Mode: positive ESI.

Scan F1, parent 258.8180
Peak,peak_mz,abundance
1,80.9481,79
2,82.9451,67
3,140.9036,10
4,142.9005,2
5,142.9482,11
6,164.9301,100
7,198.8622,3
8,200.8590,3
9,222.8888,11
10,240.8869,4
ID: Reads as inorganic or metal-containing ion. (p = 0.80). Elutes at 0.7 min.

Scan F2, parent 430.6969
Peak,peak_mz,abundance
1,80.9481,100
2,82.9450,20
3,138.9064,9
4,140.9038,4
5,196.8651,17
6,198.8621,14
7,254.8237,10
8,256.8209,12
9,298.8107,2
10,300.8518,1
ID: Reads as inorganic or metal-containing ion. (p = 0.80). Elutes at 0.7 min.

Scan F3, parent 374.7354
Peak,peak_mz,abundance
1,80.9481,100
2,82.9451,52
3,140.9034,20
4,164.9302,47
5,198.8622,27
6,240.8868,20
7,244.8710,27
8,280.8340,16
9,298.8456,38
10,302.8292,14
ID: Reads as inorganic or metal-containing ion. (p = 0.80). Elutes at 0.7 min.

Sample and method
Species named by the depositors: Coral
Acquired on: Q Exactive
Dataset: Coral Organelles
Accession: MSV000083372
